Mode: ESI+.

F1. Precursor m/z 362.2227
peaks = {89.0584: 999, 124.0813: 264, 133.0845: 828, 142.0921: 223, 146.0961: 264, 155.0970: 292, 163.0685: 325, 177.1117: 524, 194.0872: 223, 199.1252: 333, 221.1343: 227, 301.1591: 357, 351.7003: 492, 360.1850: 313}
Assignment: Fragments with one fitting formula: 146.0961 C10H12N+, 89.0584 C4H9O2+. No formula scored well. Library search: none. Retention 257 s.

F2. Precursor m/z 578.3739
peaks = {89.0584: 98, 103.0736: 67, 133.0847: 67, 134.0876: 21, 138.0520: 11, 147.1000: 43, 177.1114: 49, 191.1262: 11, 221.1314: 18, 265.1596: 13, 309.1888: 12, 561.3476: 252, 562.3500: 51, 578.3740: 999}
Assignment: Composition C25H56NO13+; not identified further. Retention 258 s.

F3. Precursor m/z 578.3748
peaks = {89.0579: 98, 103.0747: (93, "C5H11O2+"), 104.0767: 15, 133.0842: (97, "C6H13O3+"), 147.1013: (63, "C7H15O3+"), 177.1103: (33, "C8H17O4+"), 191.1242: 14, 221.1380: 22, 235.1528: (11, "C11H23O5+"), 309.1885: (15, "C14H29O7+"), 561.3446: (209, "C25H53O13+"), 562.3538: 64, 563.3549: 22, 578.3738: (999, "precursor")}
Assignment: Best ion formula, uncertain: C25H56NO13+. This ion alone may not settle the call. Retention 259 s.

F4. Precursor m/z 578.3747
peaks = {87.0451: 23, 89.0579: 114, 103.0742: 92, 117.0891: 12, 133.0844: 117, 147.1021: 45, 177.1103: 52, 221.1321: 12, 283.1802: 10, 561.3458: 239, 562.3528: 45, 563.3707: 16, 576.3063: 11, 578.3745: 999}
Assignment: Neutral losses: NH3 to 561.3458. No formula scored well. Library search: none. Retention 260 s.

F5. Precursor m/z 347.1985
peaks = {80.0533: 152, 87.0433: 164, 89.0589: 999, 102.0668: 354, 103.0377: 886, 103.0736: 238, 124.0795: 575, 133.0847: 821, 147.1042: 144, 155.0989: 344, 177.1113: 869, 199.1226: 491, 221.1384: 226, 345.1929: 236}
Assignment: Probably not a sample metabolite as such: magnesium adduct ion, MgC18H31N2OS+. Retention 260 s.

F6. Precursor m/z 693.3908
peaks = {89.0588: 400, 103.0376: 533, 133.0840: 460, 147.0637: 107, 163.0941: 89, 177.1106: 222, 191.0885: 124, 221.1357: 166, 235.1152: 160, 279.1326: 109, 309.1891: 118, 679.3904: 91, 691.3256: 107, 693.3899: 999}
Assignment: Fragments with one fitting formula: 103.0376 C4H7O3+, 89.0588 C4H9O2+. No formula scored well. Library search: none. Retention 261 s.

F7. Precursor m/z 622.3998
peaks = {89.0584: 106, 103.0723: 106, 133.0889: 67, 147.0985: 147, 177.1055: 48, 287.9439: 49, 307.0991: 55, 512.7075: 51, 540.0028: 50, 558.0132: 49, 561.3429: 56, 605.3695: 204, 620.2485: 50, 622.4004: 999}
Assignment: Neutral losses: NH3 to 605.3695. Fragments with one fitting formula: 89.0584 C4H9O2+. No formula scored well. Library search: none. Retention 262 s.

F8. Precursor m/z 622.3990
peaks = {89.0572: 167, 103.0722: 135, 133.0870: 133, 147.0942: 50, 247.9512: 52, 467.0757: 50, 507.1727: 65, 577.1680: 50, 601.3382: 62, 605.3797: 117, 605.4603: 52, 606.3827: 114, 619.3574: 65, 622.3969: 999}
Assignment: Best ion formula, uncertain: C27H60NO14+. This scan alone may not settle the call. Retention 262 s.

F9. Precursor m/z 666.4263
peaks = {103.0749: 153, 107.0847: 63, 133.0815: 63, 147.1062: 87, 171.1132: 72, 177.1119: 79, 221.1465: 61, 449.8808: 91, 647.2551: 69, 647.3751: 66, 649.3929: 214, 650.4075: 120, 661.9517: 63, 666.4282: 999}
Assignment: Fragments with one fitting formula: 107.0847 C8H11+, 103.0749 C5H11O2+. No formula scored well. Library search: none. Retention 262 s.

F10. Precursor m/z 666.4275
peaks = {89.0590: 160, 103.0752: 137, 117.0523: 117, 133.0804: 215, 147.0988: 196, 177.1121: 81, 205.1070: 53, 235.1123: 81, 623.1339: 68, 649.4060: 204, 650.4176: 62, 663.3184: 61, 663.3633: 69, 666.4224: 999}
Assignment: Best ion formula, uncertain: C29H64NO15+. This scan alone may not settle the call. Retention 264 s.

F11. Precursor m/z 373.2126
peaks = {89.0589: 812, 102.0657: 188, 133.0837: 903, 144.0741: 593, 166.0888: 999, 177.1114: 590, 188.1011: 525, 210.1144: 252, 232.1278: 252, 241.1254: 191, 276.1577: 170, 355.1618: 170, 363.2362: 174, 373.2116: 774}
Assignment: Probably not a sample metabolite as such: magnesium adduct ion, MgC11H33N4O8+. Retention 265 s.

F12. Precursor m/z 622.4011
peaks = {89.0601: (65, "C4H9O2+"), 103.0740: (134, "C5H11O2+"), 129.1003: 28, 133.0849: (114, "C6H13O3+"), 147.1010: (87, "C7H15O3+"), 157.0994: (30, "C12H13+"), 177.1110: (44, "C8H17O4+"), 191.1261: (26, "C9H19O4+"), 221.1349: 71, 605.3766: 229, 606.3735: 80, 607.3672: 30, 618.3438: 36, 622.3989: (999, "precursor")}
Assignment: Best ion formula, uncertain: C27H60NO14+. Retention 265 s.

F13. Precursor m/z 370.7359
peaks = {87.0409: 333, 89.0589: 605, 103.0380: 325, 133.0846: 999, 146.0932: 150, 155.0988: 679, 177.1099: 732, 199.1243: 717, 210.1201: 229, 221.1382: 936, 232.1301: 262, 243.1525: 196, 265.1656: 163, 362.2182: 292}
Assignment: Fragments with one fitting formula: 103.0380 C4H7O3+, 89.0589 C4H9O2+. No formula scored well. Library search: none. Retention 265 s.

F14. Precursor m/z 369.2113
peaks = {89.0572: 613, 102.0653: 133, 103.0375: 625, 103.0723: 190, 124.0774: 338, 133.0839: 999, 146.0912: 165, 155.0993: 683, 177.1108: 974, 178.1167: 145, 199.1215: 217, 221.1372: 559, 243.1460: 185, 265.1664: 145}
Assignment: Probably not a sample metabolite as such: magnesium adduct ion, MgC15H36NO5Cl+. Retention 266 s.

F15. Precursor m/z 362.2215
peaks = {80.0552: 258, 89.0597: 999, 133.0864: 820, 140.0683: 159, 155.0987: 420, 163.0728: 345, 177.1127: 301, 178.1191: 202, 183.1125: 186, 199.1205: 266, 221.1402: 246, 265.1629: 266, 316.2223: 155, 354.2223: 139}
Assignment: Fragments with one fitting formula: 89.0597 C4H9O2+. No formula scored well. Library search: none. Retention 266 s.

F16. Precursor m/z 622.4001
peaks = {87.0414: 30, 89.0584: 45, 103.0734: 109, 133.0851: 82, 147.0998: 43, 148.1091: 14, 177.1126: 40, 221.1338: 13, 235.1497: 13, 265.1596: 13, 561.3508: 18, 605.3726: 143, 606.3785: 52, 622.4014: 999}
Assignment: Neutral losses: NH3 to 605.3726. Fragments with one fitting formula: 133.0851 C6H13O3+, 89.0584 C4H9O2+. No formula scored well. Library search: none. Retention 267 s.

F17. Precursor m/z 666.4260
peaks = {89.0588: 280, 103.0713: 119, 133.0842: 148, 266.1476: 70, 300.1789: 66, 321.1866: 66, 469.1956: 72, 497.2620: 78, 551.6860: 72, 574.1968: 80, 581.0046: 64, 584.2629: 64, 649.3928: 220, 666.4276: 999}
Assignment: Fragments with one fitting formula: 89.0588 C4H9O2+. No formula scored well. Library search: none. Retention 268 s.

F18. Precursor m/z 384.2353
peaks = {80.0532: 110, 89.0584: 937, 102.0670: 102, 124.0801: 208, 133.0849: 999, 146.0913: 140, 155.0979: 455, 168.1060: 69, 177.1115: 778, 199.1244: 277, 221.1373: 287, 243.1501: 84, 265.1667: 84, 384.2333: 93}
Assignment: Fragments with one fitting formula: 146.0913 C5H12N3O2+, 133.0849 C6H13O3+, 89.0584 C4H9O2+. No formula scored well. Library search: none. Retention 269 s.

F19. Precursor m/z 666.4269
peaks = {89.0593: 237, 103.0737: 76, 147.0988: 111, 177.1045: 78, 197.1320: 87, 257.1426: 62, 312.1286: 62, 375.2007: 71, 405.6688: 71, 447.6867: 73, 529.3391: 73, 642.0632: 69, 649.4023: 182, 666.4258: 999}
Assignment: Best ion formula, uncertain: C29H64NO15+. This scan alone may not settle the call. Retention 269 s.

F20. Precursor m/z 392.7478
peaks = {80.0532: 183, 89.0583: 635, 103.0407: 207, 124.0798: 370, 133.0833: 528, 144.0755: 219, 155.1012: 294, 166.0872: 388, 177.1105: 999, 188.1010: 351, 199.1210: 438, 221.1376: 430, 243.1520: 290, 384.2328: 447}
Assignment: Fragments with one fitting formula: 144.0755 C5H10N3O2+. No formula scored well. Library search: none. Retention 270 s.

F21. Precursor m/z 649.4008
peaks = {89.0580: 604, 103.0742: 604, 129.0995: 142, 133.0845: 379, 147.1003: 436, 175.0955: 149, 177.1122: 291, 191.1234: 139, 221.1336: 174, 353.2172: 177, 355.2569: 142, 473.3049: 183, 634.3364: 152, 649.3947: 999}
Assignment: Best ion formula, uncertain: C29H61O15+. This scan alone may not settle the call. Retention 270 s.

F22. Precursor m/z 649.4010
peaks = {89.0581: (386, "C4H9O2+"), 90.0580: 56, 103.0739: (447, "C5H11O2+"), 133.0843: (283, "C6H13O3+"), 147.1005: (267, "C7H15O3+"), 177.1131: 296, 191.1247: 108, 221.1404: 68, 258.1226: (67, "C16H18O3+•"), 265.1666: 113, 323.2084: 55, 397.2445: 75, 477.1753: 66, 649.3993: (999, "precursor")}
Assignment: Best ion formula, uncertain: C29H61O15+. This scan alone may not settle the call. Retention 271 s.
Structure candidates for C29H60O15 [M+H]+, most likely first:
- COCCOCCOCCOCCOCCOCCOCCOCCOCCOCCOCCOCCOCCOCCO (0.30)
- other (0.70)

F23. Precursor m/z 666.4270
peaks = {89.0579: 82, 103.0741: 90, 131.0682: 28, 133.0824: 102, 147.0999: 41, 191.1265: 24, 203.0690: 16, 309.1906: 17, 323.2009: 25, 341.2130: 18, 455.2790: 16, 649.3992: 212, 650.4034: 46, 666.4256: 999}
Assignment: Best ion formula, uncertain: C29H64NO15+. This scan alone may not settle the call. Retention 271 s.

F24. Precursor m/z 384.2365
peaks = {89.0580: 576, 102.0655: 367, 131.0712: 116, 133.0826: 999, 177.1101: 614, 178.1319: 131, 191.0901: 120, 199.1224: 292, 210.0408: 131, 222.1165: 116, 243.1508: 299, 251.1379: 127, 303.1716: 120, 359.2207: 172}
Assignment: Fragments with one fitting formula: 102.0655 C3H8N3O+. No formula scored well. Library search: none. Retention 271 s.

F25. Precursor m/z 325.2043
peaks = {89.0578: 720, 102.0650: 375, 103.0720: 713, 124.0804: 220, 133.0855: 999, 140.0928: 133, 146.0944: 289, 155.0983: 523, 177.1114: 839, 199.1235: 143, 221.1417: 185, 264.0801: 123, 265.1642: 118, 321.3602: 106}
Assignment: Fragments with one fitting formula: 133.0855 C6H13O3+, 102.0650 C3H8N3O+. No formula scored well. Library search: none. Retention 271 s.

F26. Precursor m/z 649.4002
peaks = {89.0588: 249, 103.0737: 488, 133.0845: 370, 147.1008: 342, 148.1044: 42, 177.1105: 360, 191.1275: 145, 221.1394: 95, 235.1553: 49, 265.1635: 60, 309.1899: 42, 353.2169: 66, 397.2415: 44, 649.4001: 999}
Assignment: Fragments with one fitting formula: 147.1008 C7H15O3+, 89.0588 C4H9O2+. No formula scored well. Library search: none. Retention 272 s.

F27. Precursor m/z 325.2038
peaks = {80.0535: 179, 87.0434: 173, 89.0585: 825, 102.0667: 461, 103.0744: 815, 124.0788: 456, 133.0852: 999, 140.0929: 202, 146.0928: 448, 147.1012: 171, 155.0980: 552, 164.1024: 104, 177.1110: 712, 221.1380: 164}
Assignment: Fragments with one fitting formula: 147.1012 C7H15O3+, 133.0852 C6H13O3+, 103.0744 C5H11O2+, 89.0585 C4H9O2+, 87.0434 C4H7O2+. Ranked ion formulas (unconfirmed): C15H33O5S+ (61% of fragment height). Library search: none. Retention 273 s.

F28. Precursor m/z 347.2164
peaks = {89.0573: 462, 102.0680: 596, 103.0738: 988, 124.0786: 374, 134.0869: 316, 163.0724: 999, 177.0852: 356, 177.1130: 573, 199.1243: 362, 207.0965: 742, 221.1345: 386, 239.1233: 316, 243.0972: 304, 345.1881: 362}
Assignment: No formula scored well. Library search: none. Retention 274 s.

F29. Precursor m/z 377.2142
peaks = {89.0576: 268, 102.0666: 152, 103.0726: 216, 133.0821: 223, 163.0712: 495, 177.0884: (714, "C9H11N3O+•"), 177.1076: 302, 199.1246: 266, 207.1001: 999, 221.1388: (327, "C11H17N4O+"), 239.1222: (235, "C8H19N2O6+"), 269.1356: (697, "C12H19N3O4+•"), 283.1514: (610, "C13H21N3O4+•"), 345.1872: (525, "C13H25N6O5+")}
Assignment: Likely COCN(CO)c1nc(N(COC)COC)nc(N(COC)COC)n1 (C14H28N6O6, [M+H]+). Retention 274 s.
Structure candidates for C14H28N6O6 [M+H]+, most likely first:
- COCN(CO)c1nc(N(COC)COC)nc(N(COC)COC)n1 (0.72)
- COCN(COC)c1nc(N(COC)COC)nc(N(COC)OC)n1 (0.05)
- other (0.23)

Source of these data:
Organism listed for the study: Sediment community
MS platform: maXis
Extract: methanol
Method: maXis
Material: sediment extract
Dataset: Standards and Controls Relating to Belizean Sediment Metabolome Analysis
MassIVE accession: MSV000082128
